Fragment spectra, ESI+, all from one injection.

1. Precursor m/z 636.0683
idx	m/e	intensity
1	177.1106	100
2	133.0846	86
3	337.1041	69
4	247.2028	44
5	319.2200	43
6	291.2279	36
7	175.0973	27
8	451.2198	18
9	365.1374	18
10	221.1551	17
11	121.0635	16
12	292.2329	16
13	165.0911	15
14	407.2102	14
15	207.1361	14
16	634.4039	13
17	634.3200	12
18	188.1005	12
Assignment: Low-mass fragments fit 165.0911 C10H13O2+. No formula scored well. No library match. Retention time: 6.7 min.

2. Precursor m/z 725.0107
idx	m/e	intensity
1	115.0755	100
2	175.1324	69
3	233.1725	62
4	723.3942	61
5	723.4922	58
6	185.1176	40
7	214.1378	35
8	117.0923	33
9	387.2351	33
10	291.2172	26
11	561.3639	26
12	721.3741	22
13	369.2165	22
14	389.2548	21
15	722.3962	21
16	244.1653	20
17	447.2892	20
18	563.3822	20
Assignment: Low-mass fragments fit 115.0755 C6H11O2+. No formula scored well. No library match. Retention time: 9.3 min.

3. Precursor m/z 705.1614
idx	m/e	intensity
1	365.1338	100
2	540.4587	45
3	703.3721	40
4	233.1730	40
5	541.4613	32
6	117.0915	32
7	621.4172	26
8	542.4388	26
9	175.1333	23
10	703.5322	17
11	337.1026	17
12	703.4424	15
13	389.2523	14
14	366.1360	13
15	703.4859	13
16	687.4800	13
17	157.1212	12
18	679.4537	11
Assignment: Low-mass fragments fit 117.0915 C6H13O2+. No formula scored well. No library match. Retention time: 9.3 min.

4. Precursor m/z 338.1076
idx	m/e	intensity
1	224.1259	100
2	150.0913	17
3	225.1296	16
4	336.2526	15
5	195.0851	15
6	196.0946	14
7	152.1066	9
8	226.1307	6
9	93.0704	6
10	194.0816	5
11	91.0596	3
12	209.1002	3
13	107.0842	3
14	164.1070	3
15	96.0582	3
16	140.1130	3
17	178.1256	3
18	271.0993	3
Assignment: Low-mass fragments fit 150.0913 C9H12NO+, 93.0704 C7H9+. Formula candidates: C12H20NO10+ 0.37. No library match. Retention time: 8.4 min.

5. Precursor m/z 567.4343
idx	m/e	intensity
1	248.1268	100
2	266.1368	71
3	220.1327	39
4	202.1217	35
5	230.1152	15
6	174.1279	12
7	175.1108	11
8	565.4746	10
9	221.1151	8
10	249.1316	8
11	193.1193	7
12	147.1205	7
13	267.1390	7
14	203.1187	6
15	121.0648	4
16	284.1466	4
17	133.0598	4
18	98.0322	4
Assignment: Best ion formula, uncertain: C32H59N2O6+. Confidence 0.66. Retention time: 9.8 min.
Annotated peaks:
  266.1368 C14H20NO4+
  248.1268 C14H18NO3+
  220.1327 C13H18NO2+
  202.1217 C13H16NO+
  175.1108 C12H15O+
  174.1279 C12H16N+
  121.0648 C8H9O+

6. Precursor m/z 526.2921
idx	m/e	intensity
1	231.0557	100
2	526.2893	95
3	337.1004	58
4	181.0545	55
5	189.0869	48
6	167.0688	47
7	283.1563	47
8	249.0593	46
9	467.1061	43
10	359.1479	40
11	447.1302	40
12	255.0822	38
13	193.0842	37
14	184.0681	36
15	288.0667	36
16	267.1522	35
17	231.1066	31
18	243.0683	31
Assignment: No formula scored well. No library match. Retention time: 3.4 min.

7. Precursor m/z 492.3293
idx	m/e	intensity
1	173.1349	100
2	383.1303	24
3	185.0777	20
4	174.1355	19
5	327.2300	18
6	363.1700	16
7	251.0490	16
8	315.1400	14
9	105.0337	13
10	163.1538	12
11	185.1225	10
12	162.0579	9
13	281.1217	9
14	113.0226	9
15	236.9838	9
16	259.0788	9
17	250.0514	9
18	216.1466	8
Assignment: Best ion formula, uncertain: C28H46NO6+. Some main peaks are unassigned, so the spectrum may be mixed. Retention time: 8.3 min.

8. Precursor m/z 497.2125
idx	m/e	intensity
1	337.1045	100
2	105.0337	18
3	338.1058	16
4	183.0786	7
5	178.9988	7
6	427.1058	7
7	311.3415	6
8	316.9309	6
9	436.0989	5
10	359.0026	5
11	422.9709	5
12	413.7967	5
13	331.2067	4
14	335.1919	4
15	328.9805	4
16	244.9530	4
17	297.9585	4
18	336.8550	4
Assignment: Best ion formula, uncertain: C26H34NaO8+. Confidence 0.63. Retention time: 2.1 min.
Annotated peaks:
  337.1045 C18H18NaO5+
  105.0337 C7H5O+

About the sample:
Source: Homo sapiens
Instrument: maXis
Study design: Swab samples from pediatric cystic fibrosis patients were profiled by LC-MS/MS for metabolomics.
Method: maXis LC-MS/MS
Clinical group: pediatric cystic fibrosis
Data set: Pediatric CF samples
